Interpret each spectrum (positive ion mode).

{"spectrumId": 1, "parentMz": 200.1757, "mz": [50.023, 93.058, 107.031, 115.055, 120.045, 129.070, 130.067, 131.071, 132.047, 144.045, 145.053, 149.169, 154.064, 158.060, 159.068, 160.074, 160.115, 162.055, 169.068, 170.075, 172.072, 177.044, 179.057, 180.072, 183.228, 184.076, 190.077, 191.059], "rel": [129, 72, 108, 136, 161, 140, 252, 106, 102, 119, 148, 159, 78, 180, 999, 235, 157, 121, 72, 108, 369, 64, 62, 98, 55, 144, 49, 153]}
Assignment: Unknown. Elutes at 239 s.

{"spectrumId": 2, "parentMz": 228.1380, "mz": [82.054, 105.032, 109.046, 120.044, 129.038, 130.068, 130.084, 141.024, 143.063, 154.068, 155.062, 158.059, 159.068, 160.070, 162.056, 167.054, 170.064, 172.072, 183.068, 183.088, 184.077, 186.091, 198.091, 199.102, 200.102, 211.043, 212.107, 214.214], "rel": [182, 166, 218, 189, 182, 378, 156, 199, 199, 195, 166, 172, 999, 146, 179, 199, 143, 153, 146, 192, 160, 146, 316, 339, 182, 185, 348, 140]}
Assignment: Ion C15H18NO+, likely [M+H]+ of C15H17NO; structure open. Some main peaks are unassigned, so the spectrum may be mixed. Elutes at 283 s.

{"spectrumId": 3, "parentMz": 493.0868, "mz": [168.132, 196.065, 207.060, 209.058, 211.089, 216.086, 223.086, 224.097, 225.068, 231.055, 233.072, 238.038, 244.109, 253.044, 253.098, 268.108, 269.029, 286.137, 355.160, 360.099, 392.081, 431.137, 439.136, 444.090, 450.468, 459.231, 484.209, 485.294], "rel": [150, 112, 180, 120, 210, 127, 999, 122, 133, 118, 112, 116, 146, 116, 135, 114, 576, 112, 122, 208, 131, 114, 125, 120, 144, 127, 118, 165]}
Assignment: Unknown. Elutes at 287 s.

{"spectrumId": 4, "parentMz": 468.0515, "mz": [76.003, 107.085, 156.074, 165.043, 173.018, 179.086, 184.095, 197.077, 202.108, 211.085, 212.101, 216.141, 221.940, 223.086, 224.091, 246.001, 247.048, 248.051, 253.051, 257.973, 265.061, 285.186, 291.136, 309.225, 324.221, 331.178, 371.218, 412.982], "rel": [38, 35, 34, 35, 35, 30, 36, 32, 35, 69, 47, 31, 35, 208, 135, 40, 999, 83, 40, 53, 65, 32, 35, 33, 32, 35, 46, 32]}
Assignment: Ion formula probably C23H16Cl2N3O4+. Elutes at 295 s.

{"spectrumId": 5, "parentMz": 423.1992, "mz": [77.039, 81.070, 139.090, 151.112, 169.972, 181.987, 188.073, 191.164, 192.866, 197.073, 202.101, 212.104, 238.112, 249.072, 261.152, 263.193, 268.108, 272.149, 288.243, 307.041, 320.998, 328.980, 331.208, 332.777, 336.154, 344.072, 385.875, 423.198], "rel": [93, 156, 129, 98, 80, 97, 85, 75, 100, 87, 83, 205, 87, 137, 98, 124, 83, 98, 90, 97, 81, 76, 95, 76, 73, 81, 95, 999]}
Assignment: Possibly a dimer of the ion at 212.104. Small ions: 81.070 C6H9+, 77.039 C6H5+. Elutes at 370 s.

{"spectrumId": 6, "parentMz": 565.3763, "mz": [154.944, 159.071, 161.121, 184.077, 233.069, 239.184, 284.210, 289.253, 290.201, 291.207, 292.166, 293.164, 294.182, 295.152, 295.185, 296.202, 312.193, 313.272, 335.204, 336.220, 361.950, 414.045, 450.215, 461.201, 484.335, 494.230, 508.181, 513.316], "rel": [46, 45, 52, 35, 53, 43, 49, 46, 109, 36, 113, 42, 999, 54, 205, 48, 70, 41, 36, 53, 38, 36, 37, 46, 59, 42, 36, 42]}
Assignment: Ion formula probably C36H50N2NaO2+. Another ion of the same compound would help confirm this. (p = 0.83). Elutes at 375 s.
Fragment ions: 233.069 C13H10N2NaO+; 289.253 C20H33O+; 292.166 C18H23NNaO+; 294.182 C18H25NNaO+; 296.202 C20H26NO+; 312.193 C18H27NNaO2+

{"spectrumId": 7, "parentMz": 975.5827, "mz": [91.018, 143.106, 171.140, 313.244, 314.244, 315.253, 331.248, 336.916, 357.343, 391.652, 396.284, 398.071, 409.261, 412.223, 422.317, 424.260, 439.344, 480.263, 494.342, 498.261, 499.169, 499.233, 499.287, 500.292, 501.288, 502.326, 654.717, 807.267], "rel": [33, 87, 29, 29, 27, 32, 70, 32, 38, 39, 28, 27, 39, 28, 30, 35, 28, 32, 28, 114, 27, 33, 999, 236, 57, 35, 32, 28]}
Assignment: Ion formula probably C48H88NaO18+. Another ion of the same compound would help confirm this. (p = 0.64). Elutes at 402 s.
Fragment ions: 143.106 C8H15O2+; 331.248 C18H35O5+

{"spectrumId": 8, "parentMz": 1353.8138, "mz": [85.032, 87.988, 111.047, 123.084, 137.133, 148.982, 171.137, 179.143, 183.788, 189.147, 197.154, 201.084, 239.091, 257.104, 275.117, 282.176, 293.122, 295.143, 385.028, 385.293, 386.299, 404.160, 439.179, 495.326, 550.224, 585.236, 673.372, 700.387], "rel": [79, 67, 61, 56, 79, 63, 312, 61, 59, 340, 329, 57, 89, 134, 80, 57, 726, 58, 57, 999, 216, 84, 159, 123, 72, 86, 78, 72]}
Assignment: Tentatively CCCCCCC=CCC(CC(=O)O)OC(=O)CC(CCCCCCC)OC1OC(C)C(O)C(O)C1OC1OC(C)C(O)C(O)C1O or a related isomer (C34H60O13, [2M+H]+). Another ion of the same compound would help confirm this. (p = 0.51). Elutes at 437 s.
Fragment ions: 137.133 C10H17+; 171.137 C10H19O2+; 179.143 C12H19O+; 189.147 C10H21O3+; 197.154 C12H21O2+; 239.091 C12H15O5+; 257.104 C12H17O6+; 293.122 C12H21O8+; 385.293 C22H41O5+; 495.326 C35H43O2+

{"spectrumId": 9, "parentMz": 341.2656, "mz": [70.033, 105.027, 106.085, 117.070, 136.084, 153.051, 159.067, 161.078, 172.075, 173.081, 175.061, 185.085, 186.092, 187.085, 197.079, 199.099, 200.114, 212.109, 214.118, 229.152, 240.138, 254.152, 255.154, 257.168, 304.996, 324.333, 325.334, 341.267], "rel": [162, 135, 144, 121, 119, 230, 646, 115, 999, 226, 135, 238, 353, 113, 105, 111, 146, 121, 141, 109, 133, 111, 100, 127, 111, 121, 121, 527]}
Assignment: Small ions: 117.070 C9H9+, 106.085 C4H12NO2+. Elutes at 462 s.

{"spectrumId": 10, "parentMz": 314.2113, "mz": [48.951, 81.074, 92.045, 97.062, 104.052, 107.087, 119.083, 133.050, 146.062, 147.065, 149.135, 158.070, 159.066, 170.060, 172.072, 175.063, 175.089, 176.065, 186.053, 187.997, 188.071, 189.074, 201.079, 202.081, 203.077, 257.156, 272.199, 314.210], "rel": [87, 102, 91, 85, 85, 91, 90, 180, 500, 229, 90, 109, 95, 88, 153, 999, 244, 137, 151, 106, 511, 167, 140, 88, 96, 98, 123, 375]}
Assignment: Ion C20H28NO2+, likely [M+H]+ of C20H27NO2; structure open. Elutes at 479 s.

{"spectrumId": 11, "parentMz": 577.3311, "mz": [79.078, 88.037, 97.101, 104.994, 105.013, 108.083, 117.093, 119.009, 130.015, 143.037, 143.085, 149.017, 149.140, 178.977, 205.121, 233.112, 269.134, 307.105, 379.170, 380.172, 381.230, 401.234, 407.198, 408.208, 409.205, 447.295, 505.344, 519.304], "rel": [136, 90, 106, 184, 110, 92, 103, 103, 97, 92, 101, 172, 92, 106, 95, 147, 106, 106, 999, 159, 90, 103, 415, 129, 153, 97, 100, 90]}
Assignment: Small ions: 149.140 C5H17N4O+, 97.101 C7H13+. Elutes at 489 s.

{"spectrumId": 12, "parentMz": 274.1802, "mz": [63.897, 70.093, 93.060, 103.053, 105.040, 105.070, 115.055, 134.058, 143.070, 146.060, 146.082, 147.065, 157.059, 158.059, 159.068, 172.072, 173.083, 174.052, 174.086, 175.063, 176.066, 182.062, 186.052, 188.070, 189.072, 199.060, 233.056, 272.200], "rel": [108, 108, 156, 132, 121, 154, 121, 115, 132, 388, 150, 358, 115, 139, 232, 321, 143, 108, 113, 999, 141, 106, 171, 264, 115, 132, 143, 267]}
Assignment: Small ions: 115.055 C9H7+, 105.070 C8H9+. Elutes at 494 s.

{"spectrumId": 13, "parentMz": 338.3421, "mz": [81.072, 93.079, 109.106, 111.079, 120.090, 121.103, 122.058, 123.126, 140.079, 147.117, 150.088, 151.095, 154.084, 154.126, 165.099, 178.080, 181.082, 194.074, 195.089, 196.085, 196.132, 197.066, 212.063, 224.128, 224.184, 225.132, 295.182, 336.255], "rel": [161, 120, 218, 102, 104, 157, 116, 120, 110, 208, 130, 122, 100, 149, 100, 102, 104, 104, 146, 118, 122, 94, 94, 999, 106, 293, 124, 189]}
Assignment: Ion formula probably C22H44NO+. This spectrum alone may not be enough to confirm it. Some main peaks are unassigned, so the spectrum may be mixed. Elutes at 499 s.

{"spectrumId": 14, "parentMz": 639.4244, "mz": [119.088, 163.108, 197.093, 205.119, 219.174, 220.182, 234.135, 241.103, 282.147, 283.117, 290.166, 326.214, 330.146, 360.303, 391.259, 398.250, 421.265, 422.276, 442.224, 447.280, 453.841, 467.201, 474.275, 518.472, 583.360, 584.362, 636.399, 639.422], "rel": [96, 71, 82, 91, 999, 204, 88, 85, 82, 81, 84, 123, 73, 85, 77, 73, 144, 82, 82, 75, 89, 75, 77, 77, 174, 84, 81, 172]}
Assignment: Ion formula probably C39H59O7+. Another ion of the same compound would help confirm this. (p = 0.57). Elutes at 513 s.
Fragment ions: 219.174 C15H23O+; 241.103 C19H13+; 283.117 C14H19O6+; 583.360 C35H51O7+; 639.422 C39H59O7+ (precursor)

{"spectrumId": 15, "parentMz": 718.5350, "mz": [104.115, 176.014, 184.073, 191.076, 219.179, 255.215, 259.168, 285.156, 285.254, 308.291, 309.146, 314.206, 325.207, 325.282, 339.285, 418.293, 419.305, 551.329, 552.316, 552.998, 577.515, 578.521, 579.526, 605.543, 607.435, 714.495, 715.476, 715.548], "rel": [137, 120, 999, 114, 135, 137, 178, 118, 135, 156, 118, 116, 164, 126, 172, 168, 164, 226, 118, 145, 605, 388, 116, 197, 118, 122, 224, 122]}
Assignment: Ion formula probably C39H77NO8P+. Elutes at 526 s.

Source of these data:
Species named by the depositors: Homo sapiens
Acquired on: maXis
Preparation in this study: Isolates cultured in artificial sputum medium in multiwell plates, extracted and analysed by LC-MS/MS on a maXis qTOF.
Material: culture
Medium: artificial sputum medium
Study: CF Strains ASM Media
MassIVE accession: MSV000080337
